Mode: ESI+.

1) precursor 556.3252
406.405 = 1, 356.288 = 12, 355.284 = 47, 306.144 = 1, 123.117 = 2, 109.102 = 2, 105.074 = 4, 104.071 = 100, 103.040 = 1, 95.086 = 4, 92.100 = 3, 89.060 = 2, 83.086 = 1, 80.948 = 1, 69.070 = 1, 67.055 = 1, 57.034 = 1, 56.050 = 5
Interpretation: Small ions: 104.071 C4H10NO2+, 56.050 C3H6N+. Retention time: 852 s.

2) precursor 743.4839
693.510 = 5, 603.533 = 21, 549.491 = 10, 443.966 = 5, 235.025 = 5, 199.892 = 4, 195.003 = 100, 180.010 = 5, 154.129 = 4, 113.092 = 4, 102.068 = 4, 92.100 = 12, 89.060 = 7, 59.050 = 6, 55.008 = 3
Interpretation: Small ions: 89.060 C4H9O2+. Retention time: 854 s.

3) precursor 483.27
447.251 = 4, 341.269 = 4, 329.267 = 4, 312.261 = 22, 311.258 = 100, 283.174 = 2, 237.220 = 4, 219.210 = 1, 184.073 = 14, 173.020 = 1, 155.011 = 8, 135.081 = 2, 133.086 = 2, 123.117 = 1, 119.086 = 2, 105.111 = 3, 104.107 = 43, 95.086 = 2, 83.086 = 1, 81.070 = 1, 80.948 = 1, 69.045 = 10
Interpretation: Small ions: 104.107 C5H14NO+, 69.045 C3H5N2+. Often a marker: 104.107 (choline); isomers are possible. Retention time: 856 s.

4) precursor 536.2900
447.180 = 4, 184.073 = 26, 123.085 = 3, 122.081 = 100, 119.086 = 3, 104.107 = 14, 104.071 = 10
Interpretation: Small ions: 122.081 C4H12NO3+, 104.107 C5H14NO+, 104.071 C4H10NO2+. Retention time: 861 s.

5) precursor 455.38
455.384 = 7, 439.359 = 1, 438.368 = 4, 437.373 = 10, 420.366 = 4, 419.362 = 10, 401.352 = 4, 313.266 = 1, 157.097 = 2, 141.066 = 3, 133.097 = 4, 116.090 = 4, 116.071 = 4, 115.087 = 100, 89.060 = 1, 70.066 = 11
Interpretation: Small ions: 115.087 C5H11N2O+, 70.066 C4H8N+. Retention time: 862 s.

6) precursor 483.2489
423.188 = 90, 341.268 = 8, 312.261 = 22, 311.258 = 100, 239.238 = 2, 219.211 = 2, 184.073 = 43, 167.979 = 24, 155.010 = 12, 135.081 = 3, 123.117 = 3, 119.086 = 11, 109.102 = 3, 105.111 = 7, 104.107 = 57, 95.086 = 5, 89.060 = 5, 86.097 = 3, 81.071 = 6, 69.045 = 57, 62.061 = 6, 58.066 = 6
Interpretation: Small ions: 119.086 C9H11+, 104.107 C5H14NO+, 95.086 C7H11+, 89.060 C4H9O2+, 81.071 C6H9+, 69.045 C3H5N2+, 62.061 C2H8NO+, 58.066 C3H8N+. Often a marker: 104.107 (choline); isomers are possible. Retention time: 863 s.

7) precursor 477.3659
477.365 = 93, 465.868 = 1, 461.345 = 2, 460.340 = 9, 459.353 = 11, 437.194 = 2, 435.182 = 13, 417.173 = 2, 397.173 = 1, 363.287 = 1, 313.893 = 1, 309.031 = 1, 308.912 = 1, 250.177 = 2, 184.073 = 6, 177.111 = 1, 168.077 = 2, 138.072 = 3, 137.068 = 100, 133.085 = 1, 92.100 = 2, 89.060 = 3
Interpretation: Unknown. Retention time: 866 s.

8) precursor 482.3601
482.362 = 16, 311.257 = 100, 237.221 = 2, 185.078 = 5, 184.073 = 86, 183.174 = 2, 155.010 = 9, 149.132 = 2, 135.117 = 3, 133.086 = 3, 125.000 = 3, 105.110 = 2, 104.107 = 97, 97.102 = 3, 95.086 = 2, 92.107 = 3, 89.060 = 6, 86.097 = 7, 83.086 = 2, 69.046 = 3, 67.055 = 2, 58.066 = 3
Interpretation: Small ions: 104.107 C5H14NO+, 89.060 C4H9O2+, 86.097 C5H12N+. Often a marker: 104.107 (choline); isomers are possible. Retention time: 870 s.

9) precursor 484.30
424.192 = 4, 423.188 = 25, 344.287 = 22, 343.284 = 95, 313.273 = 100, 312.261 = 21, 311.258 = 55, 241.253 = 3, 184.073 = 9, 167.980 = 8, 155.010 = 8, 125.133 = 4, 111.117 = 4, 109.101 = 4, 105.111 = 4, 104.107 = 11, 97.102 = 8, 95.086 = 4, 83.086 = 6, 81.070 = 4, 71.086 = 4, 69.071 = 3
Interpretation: Small ions: 104.107 C5H14NO+, 97.102 C7H13+, 83.086 C6H11+. Retention time: 874 s.

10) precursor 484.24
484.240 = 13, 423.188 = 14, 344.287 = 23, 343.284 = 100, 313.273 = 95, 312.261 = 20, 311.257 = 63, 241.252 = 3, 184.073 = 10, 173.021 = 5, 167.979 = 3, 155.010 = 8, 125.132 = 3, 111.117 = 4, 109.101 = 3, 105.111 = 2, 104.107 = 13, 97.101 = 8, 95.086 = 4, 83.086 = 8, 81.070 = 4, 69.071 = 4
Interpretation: Small ions: 104.107 C5H14NO+, 97.101 C7H13+, 83.086 C6H11+. Retention time: 875 s.

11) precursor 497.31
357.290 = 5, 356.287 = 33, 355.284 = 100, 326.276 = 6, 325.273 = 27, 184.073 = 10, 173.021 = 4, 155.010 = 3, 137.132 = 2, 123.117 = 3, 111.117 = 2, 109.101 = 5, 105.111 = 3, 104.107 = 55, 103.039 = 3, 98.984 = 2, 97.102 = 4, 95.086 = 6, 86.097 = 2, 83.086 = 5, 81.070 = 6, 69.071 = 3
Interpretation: Small ions: 104.107 C5H14NO+, 95.086 C7H11+, 81.070 C6H9+. Often a marker: 104.107 (choline); isomers are possible. Retention time: 877 s.

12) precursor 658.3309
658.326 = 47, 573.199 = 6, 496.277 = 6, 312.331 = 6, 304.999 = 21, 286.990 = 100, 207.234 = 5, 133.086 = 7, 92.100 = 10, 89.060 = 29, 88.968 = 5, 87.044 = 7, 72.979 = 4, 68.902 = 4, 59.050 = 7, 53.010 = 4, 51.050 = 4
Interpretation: Small ions: 133.086 C6H13O3+, 89.060 C4H9O2+, 87.044 C4H7O2+, 59.050 C3H7O+. Often a marker: 89.060 (polyethylene glycol unit); isomers are possible. Retention time: 880 s.

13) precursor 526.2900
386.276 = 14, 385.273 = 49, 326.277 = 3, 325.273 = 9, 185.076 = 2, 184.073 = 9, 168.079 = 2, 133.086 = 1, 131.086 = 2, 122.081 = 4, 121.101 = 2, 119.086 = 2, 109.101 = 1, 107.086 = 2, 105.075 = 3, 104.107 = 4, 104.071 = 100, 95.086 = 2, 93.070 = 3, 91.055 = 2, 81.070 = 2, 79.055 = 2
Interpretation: Small ions: 104.071 C4H10NO2+. Retention time: 882 s.

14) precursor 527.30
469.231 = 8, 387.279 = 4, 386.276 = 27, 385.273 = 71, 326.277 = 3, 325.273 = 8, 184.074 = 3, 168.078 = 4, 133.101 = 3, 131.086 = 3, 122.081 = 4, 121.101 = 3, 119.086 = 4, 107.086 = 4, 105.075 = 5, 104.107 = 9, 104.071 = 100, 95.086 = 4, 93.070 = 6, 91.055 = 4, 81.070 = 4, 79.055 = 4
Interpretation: Small ions: 104.107 C5H14NO+, 104.071 C4H10NO2+, 93.070 C7H9+. Retention time: 883 s.

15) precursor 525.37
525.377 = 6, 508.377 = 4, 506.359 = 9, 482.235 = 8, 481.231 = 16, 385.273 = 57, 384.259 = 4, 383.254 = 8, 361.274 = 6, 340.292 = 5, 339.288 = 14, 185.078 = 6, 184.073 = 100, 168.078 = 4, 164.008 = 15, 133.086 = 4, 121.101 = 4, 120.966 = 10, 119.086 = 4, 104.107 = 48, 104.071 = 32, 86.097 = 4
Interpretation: Small ions: 104.107 C5H14NO+, 104.071 C4H10NO2+. Often a marker: 104.107 (choline); isomers are possible. Retention time: 886 s.

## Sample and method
Source: Theonella swinhoei
Mass spectrometer: Q Exactive
Preparation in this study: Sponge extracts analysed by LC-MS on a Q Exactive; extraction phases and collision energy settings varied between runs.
Sample metadata: material: sponge tissue
Title: Theonella swinhoei (white chemotype)
